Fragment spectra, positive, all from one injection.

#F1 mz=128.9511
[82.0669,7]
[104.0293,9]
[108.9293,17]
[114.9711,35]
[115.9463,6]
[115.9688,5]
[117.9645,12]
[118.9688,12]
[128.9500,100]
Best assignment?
Reads as inorganic or metal-containing ion. Observed at 13.9 min.

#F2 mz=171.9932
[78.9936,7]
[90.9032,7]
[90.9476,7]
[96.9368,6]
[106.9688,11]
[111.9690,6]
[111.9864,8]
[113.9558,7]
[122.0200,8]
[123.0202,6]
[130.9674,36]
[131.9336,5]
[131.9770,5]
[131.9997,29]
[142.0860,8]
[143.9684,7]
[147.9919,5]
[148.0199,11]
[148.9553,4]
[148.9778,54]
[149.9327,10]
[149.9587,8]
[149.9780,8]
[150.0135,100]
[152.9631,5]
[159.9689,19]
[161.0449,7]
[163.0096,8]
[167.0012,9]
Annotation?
Reads as inorganic or metal-containing ion. This scan alone may not settle the call. Observed at 13.9 min.

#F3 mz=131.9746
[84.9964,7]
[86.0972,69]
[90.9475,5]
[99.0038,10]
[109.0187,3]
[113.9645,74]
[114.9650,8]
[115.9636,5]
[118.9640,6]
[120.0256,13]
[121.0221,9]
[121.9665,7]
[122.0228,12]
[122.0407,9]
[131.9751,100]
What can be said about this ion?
Probably not a sample metabolite as such: iron adduct ion, FeC2H6NO2+. This scan alone may not settle the call. Observed at 13.9 min.

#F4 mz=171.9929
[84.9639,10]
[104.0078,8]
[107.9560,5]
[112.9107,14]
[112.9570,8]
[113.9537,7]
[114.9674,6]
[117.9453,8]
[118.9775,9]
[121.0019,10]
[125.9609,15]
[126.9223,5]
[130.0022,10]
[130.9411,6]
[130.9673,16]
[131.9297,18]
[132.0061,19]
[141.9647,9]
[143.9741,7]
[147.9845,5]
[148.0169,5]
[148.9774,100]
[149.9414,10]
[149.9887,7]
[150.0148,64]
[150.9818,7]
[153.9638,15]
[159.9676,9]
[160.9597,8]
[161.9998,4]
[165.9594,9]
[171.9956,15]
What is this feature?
Reads as inorganic or metal-containing ion. Observed at 13.9 min.

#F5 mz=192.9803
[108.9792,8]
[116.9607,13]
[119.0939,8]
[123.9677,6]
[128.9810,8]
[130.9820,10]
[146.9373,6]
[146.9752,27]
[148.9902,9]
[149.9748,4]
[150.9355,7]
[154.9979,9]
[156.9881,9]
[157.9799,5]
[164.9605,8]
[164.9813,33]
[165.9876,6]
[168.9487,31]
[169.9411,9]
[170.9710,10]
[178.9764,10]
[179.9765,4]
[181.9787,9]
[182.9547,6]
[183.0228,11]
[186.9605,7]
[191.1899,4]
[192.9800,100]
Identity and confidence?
Reads as inorganic or metal-containing ion. Observed at 14.0 min.

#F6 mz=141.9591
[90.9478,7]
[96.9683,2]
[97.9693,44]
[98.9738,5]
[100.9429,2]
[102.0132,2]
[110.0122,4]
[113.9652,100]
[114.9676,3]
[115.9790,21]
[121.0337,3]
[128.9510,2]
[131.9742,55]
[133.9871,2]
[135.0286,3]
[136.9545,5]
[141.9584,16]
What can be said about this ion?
Reads as inorganic or metal-containing ion. Observed at 14.0 min.

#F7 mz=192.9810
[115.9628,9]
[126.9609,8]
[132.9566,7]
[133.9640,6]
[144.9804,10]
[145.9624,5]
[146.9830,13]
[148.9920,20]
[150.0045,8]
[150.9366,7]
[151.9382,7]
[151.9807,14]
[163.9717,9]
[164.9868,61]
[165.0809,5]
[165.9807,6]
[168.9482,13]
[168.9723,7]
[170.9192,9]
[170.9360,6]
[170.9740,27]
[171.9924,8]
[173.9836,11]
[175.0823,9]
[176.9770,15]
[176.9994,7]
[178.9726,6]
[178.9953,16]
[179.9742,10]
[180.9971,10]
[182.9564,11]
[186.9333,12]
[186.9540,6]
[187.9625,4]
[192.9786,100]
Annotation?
Reads as inorganic or metal-containing ion. Observed at 14.0 min.

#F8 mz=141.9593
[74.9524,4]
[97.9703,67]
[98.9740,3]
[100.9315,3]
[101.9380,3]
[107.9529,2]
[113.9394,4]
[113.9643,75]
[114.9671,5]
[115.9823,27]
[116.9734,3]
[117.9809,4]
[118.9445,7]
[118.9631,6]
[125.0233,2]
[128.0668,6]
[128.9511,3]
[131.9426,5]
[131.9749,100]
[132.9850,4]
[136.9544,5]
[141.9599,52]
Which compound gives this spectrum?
Reads as inorganic or metal-containing ion. Observed at 14.0 min.

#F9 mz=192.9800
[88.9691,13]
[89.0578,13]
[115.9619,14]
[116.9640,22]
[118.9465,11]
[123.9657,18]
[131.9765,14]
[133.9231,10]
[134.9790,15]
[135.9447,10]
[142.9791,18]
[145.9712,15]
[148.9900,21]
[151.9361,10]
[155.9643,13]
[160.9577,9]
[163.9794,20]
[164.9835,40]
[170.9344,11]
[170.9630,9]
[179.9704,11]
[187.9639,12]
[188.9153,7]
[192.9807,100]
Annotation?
Reads as inorganic or metal-containing ion. Observed at 14.0 min.

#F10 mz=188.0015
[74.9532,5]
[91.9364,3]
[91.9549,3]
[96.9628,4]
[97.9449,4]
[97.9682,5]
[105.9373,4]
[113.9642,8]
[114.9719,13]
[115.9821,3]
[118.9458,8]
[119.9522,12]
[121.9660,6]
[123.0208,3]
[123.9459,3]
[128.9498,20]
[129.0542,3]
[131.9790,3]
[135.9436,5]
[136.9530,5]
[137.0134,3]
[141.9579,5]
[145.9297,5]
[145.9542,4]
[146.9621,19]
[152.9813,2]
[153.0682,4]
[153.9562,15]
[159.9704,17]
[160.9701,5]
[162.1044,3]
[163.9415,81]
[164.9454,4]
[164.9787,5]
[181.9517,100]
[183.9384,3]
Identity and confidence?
Reads as inorganic or metal-containing ion. Observed at 14.0 min.

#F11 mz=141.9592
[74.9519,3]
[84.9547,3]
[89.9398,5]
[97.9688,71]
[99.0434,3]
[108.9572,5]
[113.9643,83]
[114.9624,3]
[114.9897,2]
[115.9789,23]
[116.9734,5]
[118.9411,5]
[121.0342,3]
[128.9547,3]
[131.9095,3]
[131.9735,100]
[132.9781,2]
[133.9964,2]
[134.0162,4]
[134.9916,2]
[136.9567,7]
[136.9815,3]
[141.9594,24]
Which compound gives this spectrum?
Reads as inorganic or metal-containing ion. Observed at 14.1 min.

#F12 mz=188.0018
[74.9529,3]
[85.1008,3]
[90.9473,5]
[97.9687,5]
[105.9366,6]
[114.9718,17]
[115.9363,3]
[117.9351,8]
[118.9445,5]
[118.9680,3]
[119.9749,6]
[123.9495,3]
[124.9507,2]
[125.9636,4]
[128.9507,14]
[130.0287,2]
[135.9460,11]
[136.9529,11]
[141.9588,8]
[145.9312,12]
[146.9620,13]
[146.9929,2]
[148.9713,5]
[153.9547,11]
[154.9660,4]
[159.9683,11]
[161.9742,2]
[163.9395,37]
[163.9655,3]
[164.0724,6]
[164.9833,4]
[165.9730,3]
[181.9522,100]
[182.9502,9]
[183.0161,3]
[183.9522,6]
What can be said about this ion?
Reads as inorganic or metal-containing ion. Observed at 14.1 min.

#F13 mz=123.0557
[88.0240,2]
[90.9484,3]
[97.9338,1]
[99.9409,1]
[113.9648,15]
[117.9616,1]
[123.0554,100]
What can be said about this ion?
Best ion formula, uncertain: C6H7N2O+. Observed at 14.1 min.

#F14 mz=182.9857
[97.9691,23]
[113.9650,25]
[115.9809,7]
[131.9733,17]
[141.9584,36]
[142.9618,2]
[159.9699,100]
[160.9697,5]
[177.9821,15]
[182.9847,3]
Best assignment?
Reads as inorganic or metal-containing ion. Observed at 14.2 min.

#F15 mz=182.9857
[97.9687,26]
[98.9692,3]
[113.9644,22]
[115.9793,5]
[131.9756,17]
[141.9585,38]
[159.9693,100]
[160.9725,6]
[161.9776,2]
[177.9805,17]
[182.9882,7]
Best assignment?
Reads as inorganic or metal-containing ion. Observed at 14.2 min.

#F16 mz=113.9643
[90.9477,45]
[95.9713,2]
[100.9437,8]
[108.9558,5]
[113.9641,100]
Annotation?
Probably not a sample metabolite as such: iron adduct ion, FeC2H4NO+. This scan alone may not settle the call. Observed at 14.2 min.

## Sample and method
Organism: Mus musculus
MS platform: maXis
Material: placenta
Data set: CalTech murine model autism study
Keywords: mouse, autism, fecal, brain, placenta, intestine
Accession: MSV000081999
